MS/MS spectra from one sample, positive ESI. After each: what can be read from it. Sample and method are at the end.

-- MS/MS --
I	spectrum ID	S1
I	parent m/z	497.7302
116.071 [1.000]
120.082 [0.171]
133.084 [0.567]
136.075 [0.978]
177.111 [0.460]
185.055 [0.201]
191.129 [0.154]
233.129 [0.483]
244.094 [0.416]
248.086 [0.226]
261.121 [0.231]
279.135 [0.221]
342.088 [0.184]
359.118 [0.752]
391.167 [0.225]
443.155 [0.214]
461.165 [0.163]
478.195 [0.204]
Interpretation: Fragments with one fitting formula: 116.071 C5H10NO2+. Elutes at 6.7 min.

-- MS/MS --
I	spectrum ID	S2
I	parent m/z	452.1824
120.079 [0.077] [C6H11NNa+]
133.083 [0.062]
136.074 [0.038]
138.052 [0.064] [C5H9NNaO2+]
150.062 [0.040]
153.104 [0.046]
155.084 [0.039]
172.078 [0.046] [C6H15NNaOS+]
177.110 [0.062]
196.040 [0.097]
225.126 [0.053]
242.046 [0.201]
251.137 [0.099] [C11H20N2NaO3+]
267.141 [0.038]
311.113 [0.039]
339.099 [1.000] [C13H20N2NaO5S+ loss of C6H11NO]
340.102 [0.112]
452.180 [0.396] [C19H31N3NaO6S+ (precursor)]
Interpretation: Ion C19H31N3NaO6S+, likely [M+Na]+ of C19H31N3O6S; structure open. Likely class: Carboxylic acids and derivatives. This scan alone may not settle the call. Confidence 0.88. Elutes at 6.3 min.

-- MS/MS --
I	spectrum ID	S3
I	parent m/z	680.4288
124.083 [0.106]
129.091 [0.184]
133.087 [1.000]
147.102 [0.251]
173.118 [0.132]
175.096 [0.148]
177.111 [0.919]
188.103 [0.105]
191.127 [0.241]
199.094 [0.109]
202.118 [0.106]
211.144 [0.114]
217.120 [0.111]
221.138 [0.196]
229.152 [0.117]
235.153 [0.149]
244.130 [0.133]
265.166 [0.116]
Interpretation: Fragments with one fitting formula: 173.118 C9H17O3+, 147.102 C7H15O3+, 133.087 C6H13O3+. Commonly read as 133.087 (polyethylene glycol unit), though other structures fit. Elutes at 6.6 min.

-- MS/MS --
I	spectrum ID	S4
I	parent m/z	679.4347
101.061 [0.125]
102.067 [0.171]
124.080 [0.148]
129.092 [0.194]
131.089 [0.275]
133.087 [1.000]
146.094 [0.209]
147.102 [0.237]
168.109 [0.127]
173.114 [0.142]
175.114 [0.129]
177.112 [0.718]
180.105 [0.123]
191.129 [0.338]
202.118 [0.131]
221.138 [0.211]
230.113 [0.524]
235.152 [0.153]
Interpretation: Fragments with one fitting formula: 147.102 C7H15O3+, 133.087 C6H13O3+, 129.092 C7H13O2+. Commonly read as 133.087 (polyethylene glycol unit), though other structures fit. Elutes at 7.0 min.

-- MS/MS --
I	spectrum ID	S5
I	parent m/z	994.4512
229.155 [0.102] [C11H21N2O3+]
233.129 [0.342] [C13H17N2O2+]
244.098 [0.102] [C14H14NO3+]
261.124 [1.000] [C14H17N2O3+]
262.127 [0.141]
279.131 [0.141]
359.119 [0.158]
376.185 [0.933]
377.188 [0.195]
489.271 [0.119]
506.186 [0.354]
574.255 [0.107]
591.273 [0.301]
592.279 [0.112]
619.275 [0.562]
620.274 [0.292]
879.393 [0.154]
994.445 [0.226] [C47H64N9O15+ (precursor)]
Interpretation: Best ion formula, uncertain: C47H64N9O15+. Confidence 0.61. Elutes at 6.2 min.

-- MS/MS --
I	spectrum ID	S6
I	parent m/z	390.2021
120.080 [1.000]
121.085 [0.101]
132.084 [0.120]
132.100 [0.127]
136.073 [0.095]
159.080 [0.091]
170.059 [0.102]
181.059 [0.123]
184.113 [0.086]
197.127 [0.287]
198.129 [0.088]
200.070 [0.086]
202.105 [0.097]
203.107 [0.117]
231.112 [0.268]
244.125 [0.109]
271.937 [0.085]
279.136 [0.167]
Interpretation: Best ion formula, uncertain: C20H28N3O5+. Elutes at 6.0 min.

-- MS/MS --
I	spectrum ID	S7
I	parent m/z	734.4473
133.086 [0.839]
154.123 [0.311] [C9H16NO+]
177.112 [0.536]
182.117 [0.285] [C10H16NO2+]
191.126 [0.189]
195.111 [0.118]
197.130 [0.112] [C10H17N2O2+]
221.137 [0.117]
229.154 [0.169]
235.152 [0.096] [C7H19N6O3+]
244.128 [1.000] [C8H16N6O3+•]
245.127 [0.175] [C12H15N5O+•]
267.202 [0.146]
295.200 [0.439]
377.215 [0.161] [C14H29N6O6+]
440.246 [0.148] [C15H34N7O8+]
491.319 [0.203] [C21H43N6O7+]
492.325 [0.100]
Interpretation: Ion C36H60N7O9+, likely [M+H]+ of C36H59N7O9; structure open. This scan alone may not settle the call. Confidence 0.72. Elutes at 6.7 min.

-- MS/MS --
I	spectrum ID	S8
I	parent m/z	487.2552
116.070 [0.157]
120.080 [0.226] [C8H10N+]
132.081 [0.168] [C9H10N+]
183.149 [0.065] [C10H19N2O+]
188.143 [0.351] [C13H18N+]
213.049 [0.080]
215.141 [0.495]
229.154 [1.000] [C11H21N2O3+]
230.077 [0.074] [C8H12N3O5+]
230.154 [0.107] [C15H20NO+]
231.112 [0.187] [C13H15N2O2+]
245.166 [0.393] [C15H21N2O+]
261.163 [0.078]
263.139 [0.100] [C14H19N2O3+]
273.159 [0.285] [C16H21N2O2+]
341.111 [0.153]
374.209 [0.219] [C20H28N3O4+ loss of C5H7NO2]
375.215 [0.066]
Interpretation: Ion C25H35N4O6+, likely [M+H]+ of C25H34N4O6; structure open. Confidence 0.76. Elutes at 5.9 min.

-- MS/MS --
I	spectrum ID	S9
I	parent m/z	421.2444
151.123 [0.640] [C9H15N2+]
152.127 [0.053]
165.103 [0.021]
169.132 [0.030]
179.118 [0.198] [C10H15N2O+]
180.118 [0.043]
207.113 [1.000] [C11H15N2O2+]
208.116 [0.103]
215.137 [0.332]
216.143 [0.027]
Interpretation: Ion C21H33N4O5+, likely [M+H]+ of C21H32N4O5; structure open. Likely class: Carboxylic acids and derivatives. Confidence 0.83. Elutes at 6.4 min.

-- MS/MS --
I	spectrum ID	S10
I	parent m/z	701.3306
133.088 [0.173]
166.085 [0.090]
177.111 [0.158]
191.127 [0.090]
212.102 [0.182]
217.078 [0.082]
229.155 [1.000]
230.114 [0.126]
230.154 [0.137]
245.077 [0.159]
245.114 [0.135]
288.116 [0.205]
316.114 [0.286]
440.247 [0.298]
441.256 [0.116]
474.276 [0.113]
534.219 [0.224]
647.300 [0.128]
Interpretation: Formula candidates: C40H44F3N4O4+ (97% of fragment height). The first would be C40H43F3N4O4 as [M+H]+. Under C40H44F3N4O4+: fragment formulas: 647.300 C40H38F3N4O+, 245.114 C16H15F2+, 230.154 C15H20NO+, 230.114 C9H16N3O4+, 229.155 C11H21N2O3+. Mass differences fit 3 H2O to 647.300. Elutes at 6.3 min.

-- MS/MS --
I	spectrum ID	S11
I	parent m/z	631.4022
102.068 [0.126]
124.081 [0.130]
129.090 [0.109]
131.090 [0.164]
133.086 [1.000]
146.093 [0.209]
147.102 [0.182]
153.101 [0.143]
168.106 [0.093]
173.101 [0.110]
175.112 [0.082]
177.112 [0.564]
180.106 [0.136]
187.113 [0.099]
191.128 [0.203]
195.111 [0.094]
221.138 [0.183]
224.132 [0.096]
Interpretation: Fragments with one fitting formula: 147.102 C7H15O3+, 133.086 C6H13O3+. Commonly read as 133.086 (polyethylene glycol unit), though other structures fit. Elutes at 6.9 min.

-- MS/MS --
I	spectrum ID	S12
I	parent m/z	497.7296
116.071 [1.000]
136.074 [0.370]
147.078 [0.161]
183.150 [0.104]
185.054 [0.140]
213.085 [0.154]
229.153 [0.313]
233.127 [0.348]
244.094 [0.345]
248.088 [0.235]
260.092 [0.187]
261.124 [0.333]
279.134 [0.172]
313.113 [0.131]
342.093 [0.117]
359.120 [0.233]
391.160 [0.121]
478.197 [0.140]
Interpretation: Fragments with one fitting formula: 116.071 C5H10NO2+. Elutes at 6.2 min.

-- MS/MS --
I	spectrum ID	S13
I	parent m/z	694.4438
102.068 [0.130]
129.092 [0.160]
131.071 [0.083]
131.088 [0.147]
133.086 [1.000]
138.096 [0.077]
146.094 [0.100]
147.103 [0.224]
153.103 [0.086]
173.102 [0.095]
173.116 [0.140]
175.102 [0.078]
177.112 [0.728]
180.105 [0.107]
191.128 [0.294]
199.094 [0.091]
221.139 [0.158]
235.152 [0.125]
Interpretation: Fragments with one fitting formula: 153.103 C8H13N2O+, 133.086 C6H13O3+, 131.071 C6H11O3+, 129.092 C7H13O2+. Commonly read as 133.086 (polyethylene glycol unit), though other structures fit. Elutes at 7.0 min.

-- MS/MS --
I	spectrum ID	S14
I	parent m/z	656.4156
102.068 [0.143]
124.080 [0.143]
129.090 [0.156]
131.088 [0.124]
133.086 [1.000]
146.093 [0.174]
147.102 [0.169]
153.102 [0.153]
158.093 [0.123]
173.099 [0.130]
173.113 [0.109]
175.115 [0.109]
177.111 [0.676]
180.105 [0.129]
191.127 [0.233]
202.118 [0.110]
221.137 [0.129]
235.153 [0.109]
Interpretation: Fragments with one fitting formula: 158.093 C6H12N3O2+, 147.102 C7H15O3+. Elutes at 7.0 min.

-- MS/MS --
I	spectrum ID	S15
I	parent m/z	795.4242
197.128 [0.062] [C10H17N2O2+]
203.103 [0.082] [C8H15N2O4+]
213.087 [0.053] [C9H13N2O4+]
225.124 [0.099] [C11H17N2O3+]
230.113 [1.000] [C9H16N3O4+]
231.117 [0.090]
329.182 [0.058]
340.150 [0.045]
354.166 [0.395] [C16H24N3O6+]
355.169 [0.064]
411.189 [0.064]
439.255 [0.297]
440.257 [0.077]
459.185 [0.126]
467.249 [0.452]
468.251 [0.112]
566.319 [0.142]
711.296 [0.048]
Interpretation: Ion C36H59N8O12+, likely [M+H]+ of C36H58N8O12; structure open. Confidence 0.79. Elutes at 5.8 min.
Structure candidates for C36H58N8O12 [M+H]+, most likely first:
- 0.08 CCC(C)C(NC(=O)C(CCC(=O)O)NC(=O)C(CC(C)C)NC(=O)C1CCC(=O)N1)C(=O)NC(C(=O)N1CCCC1C(=O)NC(CC(N)=O)C(=O)O)C(C)C (in silico)
- 0.03 CCC(C)C(NC(=O)C1CCC(=O)N1)C(=O)NC(CCC(=O)O)C(=O)NC(C(=O)NC(C(=O)N1CCCC1C(=O)NC(CC(N)=O)C(=O)O)C(C)C)C(C)CC (in silico)
- 0.89 none of these

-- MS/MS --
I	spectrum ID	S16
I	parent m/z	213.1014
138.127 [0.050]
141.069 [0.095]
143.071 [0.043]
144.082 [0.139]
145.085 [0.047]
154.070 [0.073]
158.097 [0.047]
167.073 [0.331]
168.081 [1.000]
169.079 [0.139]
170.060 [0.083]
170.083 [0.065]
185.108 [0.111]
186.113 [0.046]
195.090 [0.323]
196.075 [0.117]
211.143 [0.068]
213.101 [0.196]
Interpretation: Mass differences fit NH3 to 196.075, CO to 185.108, CH3NO to 168.081. Fragments with one fitting formula: 144.082 C10H10N+. Elutes at 6.0 min.

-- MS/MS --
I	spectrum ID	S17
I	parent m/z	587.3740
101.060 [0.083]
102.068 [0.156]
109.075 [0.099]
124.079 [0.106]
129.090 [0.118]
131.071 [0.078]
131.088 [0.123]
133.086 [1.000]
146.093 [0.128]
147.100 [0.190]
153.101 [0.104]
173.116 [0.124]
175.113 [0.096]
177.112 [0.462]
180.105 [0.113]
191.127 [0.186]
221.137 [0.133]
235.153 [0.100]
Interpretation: Fragments with one fitting formula: 131.071 C6H11O3+. Elutes at 6.9 min.

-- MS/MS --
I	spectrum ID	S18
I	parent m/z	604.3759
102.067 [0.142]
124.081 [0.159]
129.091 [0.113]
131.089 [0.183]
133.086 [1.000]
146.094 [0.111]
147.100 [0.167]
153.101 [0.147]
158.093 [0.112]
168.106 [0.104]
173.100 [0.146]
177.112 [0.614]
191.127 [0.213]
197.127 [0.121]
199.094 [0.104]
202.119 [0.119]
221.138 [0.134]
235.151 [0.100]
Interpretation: Fragments with one fitting formula: 158.093 C6H12N3O2+, 133.086 C6H13O3+. Commonly read as 133.086 (polyethylene glycol unit), though other structures fit. Elutes at 6.8 min.

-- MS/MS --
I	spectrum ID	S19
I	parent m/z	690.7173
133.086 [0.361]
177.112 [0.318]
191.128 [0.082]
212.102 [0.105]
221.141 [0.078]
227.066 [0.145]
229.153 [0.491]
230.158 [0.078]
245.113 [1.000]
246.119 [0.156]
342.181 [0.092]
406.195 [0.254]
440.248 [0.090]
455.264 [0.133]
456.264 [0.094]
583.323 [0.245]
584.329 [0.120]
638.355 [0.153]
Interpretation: Unknown. Elutes at 6.4 min.

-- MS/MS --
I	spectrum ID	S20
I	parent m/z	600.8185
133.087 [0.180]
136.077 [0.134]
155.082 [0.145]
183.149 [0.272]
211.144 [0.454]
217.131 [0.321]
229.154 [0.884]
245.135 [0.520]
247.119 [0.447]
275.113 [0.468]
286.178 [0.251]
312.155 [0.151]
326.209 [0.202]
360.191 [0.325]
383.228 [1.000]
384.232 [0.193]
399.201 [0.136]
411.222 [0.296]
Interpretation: Fragments with one fitting formula: 133.087 C6H13O3+. Commonly read as 133.087 (polyethylene glycol unit), though other structures fit. Elutes at 6.1 min.

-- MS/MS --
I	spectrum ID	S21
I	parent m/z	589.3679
124.080 [0.136]
129.089 [0.116]
131.088 [0.161]
133.086 [1.000] [C6H13O3+]
146.094 [0.143]
147.101 [0.195] [C7H15O3+]
151.085 [0.096]
173.100 [0.131]
173.115 [0.199]
175.117 [0.099]
177.112 [0.920] [C8H17O4+]
180.105 [0.137]
191.126 [0.251]
202.119 [0.122] [C8H16N3O3+]
221.136 [0.157]
235.153 [0.117]
283.175 [0.096] [C12H27O7+]
567.337 [0.101]
Interpretation: Tentatively [N-]=[N+]=NCCOCCOCCOCCOCCOCCOCCOCCOCCOCCOCCOCCO (C24H49N3O12, [M+NH4]+). This scan alone may not settle the call. Confidence 0.64. Elutes at 6.8 min.
Structure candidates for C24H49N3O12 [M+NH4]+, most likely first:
- 0.64 [N-]=[N+]=NCCOCCOCCOCCOCCOCCOCCOCCOCCOCCOCCOCCO
- 0.36 none of these

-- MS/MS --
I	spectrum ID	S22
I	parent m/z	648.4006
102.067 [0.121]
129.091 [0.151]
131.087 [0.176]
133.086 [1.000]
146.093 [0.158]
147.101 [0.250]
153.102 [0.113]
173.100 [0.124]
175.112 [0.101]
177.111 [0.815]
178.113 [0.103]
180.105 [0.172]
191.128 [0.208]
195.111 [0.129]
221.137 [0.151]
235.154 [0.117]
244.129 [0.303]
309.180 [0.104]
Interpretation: Fragments with one fitting formula: 153.102 C8H13N2O+, 146.093 C5H12N3O2+, 129.091 C7H13O2+. Elutes at 6.7 min.

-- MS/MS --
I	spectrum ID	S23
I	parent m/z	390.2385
105.070 [0.061] [C8H9+]
110.059 [0.054] [C6H8NO+]
120.081 [0.387] [C8H10N+]
130.045 [0.061]
132.081 [0.379] [C9H10N+]
144.088 [0.051]
170.057 [0.068] [C6H8N3O3+]
172.114 [0.138]
174.129 [0.101] [C12H16N+]
183.121 [0.052]
188.143 [1.000] [C13H18N+]
189.150 [0.110]
217.170 [0.106] [C14H21N2+ loss of C7H11NO4]
231.111 [0.050]
231.147 [0.284]
245.166 [0.123] [C15H21N2O+ loss of C6H11NO3]
273.163 [0.072]
277.155 [0.551] [C15H21N2O3+ loss of C6H11NO]
Interpretation: Best ion formula, uncertain: C21H32N3O4+. Confidence 0.78. Elutes at 6.6 min.

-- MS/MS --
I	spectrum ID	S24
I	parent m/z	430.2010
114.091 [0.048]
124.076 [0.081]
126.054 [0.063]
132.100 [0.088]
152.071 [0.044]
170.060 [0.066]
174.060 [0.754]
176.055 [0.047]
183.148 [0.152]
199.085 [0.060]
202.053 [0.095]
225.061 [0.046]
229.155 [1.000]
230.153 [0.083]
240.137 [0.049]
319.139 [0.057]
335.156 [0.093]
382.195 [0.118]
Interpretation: Best ion formula, uncertain: C19H32N3O6S+. This scan alone may not settle the call. Elutes at 6.3 min.

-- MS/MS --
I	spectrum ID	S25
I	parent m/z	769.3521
212.103 [0.073] [C9H14N3O3+]
215.140 [0.038]
229.155 [0.155] [C11H21N2O3+]
230.111 [0.045] [C7H17N3NaO4+]
230.157 [0.035]
244.128 [0.045]
245.112 [0.035]
247.107 [0.033]
274.085 [0.028]
344.180 [0.027] [C13H27N3NaO6+]
398.167 [0.035]
440.249 [0.048]
509.236 [0.037]
626.296 [0.048]
627.292 [0.030]
672.303 [0.115]
673.308 [0.045]
769.352 [1.000] [C39H50N6NaO9+ (precursor)]
Interpretation: Ion C39H50N6NaO9+, likely [M+Na]+ of C39H50N6O9; structure open. This ion alone may not settle the call. Confidence 0.85. Elutes at 6.0 min.

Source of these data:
Source: Staphylococcus aureus
MS platform: maXis
Study design: Monocultures and cocultures of the skin bacteria Cutibacterium acnes and Staphylococcus aureus were grown anaerobically in BHI medium with XAD16 resin. The study asks how coculture changes the secreted metabolite profile compared with monocultures and medium controls.
This injection: setting: anaerobic; method: C18 reversed phase, maXis Q-TOF, ESI positive; strain: JE2; medium: BHI with XAD16; material: culture XAD16 extract; extract: methanol-water (4:1); treatment: monoculture
Data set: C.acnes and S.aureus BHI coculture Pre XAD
